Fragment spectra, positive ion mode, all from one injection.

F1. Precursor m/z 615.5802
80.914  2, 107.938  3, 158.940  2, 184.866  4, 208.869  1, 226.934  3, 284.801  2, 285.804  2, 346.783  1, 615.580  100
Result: Likely inorganic or metal-containing ion. This scan alone may not settle the call. (p = 0.76). Retention 549 s.

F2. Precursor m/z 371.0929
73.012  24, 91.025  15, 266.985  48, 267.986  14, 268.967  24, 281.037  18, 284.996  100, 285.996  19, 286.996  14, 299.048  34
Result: Tentative formulas, best first: C15H19N2O7S+, score 0.13. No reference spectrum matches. Retention 430 s.

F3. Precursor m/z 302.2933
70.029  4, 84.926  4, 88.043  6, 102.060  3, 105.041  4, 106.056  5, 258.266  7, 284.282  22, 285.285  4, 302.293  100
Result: Precursor loses H2O to 284.282. No formula scored well. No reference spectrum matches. Retention 265 s.

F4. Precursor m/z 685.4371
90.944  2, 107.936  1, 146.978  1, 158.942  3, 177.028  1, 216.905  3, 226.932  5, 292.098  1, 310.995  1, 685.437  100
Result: Composition C42H63NaO4P+; not identified further. Another ion of the same compound would help confirm this. Retention 611 s.

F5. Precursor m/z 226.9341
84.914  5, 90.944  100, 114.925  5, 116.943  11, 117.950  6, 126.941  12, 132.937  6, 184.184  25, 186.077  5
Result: Likely inorganic or metal-containing ion. (p = 0.80). Retention 642 s.

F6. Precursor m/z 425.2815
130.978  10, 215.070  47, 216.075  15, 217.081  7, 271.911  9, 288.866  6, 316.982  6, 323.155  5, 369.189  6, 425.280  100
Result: Tentative composition C26H37N2O3+. Retention 258 s.

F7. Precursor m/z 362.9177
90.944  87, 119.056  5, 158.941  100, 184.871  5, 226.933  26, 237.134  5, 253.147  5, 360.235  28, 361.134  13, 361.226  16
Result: Likely inorganic or metal-containing ion. (p = 0.80). Retention 579 s.

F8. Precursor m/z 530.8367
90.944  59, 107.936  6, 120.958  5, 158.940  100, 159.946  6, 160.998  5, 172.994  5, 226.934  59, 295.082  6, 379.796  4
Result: Likely inorganic or metal-containing ion. (p = 0.80). Retention 583 s.

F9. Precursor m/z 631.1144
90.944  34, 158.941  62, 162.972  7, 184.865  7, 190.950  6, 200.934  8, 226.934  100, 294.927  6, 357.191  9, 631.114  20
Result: Likely inorganic or metal-containing ion. This scan alone may not settle the call. (p = 0.78). Retention 599 s.

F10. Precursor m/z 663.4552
158.940  26, 226.933  29, 439.199  23 (C26H32O4P+), 495.262  100 (C30H40O4P+), 496.266  45, 551.325  64 (C34H48O4P+), 552.330  27, 607.389  34 (C38H56O4P+ (C4H8 lost)), 608.396  13, 663.451  15 (C42H64O4P+ (precursor))
Result: [M+H]+ of C42H63O4P, probably Tris(2,4-di-tert-butylphenyl)phosphate, CC(C)(C)c1ccc(OP(=O)(Oc2ccc(C(C)(C)C)cc2C(C)(C)C)Oc2ccc(C(C)(C)C)cc2C(C)(C)C)c(C(C)(C)C)c1. Likely class: Organic phosphoric acids and derivatives. (p = 0.81). Retention 609 s.
Ranked candidates for C42H63O4P [M+H]+: Tris(2,4-di-tert-butylphenyl)phosphate, CC(C)(C)c1ccc(OP(=O)(Oc2ccc(C(C)(C)C)cc2C(C)(C)C)Oc2ccc(C(C)(C)C)cc2C(C)(C)C)c(C(C)(C)C)c1: 0.81; none of these: 0.19

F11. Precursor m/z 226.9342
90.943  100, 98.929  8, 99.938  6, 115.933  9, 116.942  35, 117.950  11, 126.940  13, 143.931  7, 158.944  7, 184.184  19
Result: Likely inorganic or metal-containing ion. (p = 0.80). Retention 604 s.

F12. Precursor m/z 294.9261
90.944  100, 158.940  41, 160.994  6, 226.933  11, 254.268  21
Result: Likely inorganic or metal-containing ion. (p = 0.80). Retention 629 s.

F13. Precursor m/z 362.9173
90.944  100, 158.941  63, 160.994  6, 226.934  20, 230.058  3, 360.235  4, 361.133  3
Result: Likely inorganic or metal-containing ion. (p = 0.80). Retention 618 s.

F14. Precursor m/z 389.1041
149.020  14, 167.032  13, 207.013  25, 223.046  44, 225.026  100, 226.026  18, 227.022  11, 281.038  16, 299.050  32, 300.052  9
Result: No formula scored well. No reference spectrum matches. Retention 334 s.

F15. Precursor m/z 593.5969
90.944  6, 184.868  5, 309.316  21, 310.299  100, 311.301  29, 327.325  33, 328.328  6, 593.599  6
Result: Tentative formulas, best first: C38H77N2O2+, score 0.16. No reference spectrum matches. Retention 553 s.

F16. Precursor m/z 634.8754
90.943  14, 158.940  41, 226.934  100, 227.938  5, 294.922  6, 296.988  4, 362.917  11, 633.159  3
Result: Likely inorganic or metal-containing ion. (p = 0.80). Retention 626 s.

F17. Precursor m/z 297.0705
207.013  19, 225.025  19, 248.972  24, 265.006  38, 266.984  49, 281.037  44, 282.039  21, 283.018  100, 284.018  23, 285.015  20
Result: Likely metal adduct ion. (p = 0.70). Retention 275 s.

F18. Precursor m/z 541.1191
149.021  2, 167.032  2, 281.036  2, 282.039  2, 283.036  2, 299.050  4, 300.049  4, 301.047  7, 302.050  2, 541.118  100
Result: Tentative formulas, best first: C17H26N4O14P+, score 0.11. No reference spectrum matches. Retention 567 s.

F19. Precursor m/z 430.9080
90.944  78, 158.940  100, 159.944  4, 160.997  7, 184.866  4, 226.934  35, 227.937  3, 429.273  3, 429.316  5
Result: Likely inorganic or metal-containing ion. (p = 0.80). Retention 610 s.

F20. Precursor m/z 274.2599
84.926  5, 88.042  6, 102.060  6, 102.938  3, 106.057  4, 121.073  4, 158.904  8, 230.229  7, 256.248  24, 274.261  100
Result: Precursor loses H2O to 256.248. No formula scored well. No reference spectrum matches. Retention 217 s.

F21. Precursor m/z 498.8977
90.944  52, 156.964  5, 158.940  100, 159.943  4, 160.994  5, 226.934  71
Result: Likely inorganic or metal-containing ion. (p = 0.80). Retention 635 s.

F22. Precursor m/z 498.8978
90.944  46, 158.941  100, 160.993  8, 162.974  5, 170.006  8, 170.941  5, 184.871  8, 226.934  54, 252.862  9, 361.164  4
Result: Likely inorganic or metal-containing ion. (p = 0.80). Retention 597 s.

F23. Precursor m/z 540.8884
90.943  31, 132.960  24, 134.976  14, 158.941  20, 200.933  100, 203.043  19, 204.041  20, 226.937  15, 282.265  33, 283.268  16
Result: Likely inorganic or metal-containing ion. (p = 0.80). Retention 642 s.

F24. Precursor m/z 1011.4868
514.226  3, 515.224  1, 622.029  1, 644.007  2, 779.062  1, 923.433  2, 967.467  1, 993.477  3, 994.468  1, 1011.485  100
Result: Precursor loses H2O to 993.477. No formula scored well. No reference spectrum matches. Retention 182 s.

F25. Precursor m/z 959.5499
209.107  23 (C14H13N2+), 308.147  53, 326.159  64, 339.184  56, 341.201  32, 386.200  100, 387.198  21, 439.251  48, 644.011  97, 800.449  22
Result: Tentative composition C47H75N8O13+. (p = 0.53). Retention 184 s.

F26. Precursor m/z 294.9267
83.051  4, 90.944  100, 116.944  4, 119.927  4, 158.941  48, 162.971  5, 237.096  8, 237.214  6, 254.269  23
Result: Likely inorganic or metal-containing ion. (p = 0.80). Retention 590 s.

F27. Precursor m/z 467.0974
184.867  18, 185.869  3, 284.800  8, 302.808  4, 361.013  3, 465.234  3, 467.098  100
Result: Likely inorganic or metal-containing ion. This scan alone may not settle the call. (p = 0.76). Retention 535 s.

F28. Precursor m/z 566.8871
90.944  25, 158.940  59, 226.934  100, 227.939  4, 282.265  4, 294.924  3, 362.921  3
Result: Likely inorganic or metal-containing ion. (p = 0.80). Retention 642 s.

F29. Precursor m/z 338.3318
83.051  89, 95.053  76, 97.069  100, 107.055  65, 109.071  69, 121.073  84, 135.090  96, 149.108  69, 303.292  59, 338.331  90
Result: Precursor loses H2O + NH3 to 303.292. No formula scored well. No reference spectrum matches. Retention 481 s.

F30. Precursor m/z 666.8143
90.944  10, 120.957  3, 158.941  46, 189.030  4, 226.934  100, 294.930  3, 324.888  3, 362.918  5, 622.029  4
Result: Likely inorganic or metal-containing ion. (p = 0.80). Retention 645 s.

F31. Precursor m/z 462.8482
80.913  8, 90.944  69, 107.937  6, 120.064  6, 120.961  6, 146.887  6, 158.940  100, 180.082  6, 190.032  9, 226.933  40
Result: Likely inorganic or metal-containing ion. (p = 0.80). Retention 600 s.

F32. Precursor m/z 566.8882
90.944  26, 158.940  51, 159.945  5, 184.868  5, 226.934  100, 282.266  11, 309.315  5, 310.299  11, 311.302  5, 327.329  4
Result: Likely inorganic or metal-containing ion. (p = 0.80). Retention 600 s.

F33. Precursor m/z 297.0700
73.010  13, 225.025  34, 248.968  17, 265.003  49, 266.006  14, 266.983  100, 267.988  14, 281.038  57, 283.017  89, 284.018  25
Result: Likely metal adduct ion. (p = 0.70). Retention 385 s.

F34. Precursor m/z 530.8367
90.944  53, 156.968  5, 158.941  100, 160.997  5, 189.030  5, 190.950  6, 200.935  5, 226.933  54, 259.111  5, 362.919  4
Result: Likely inorganic or metal-containing ion. (p = 0.80). Retention 634 s.

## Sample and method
Organism: Cyanobacteria
Instrument: maXis
This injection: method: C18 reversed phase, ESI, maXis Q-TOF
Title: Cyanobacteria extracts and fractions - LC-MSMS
Keywords: Cyanobacteria
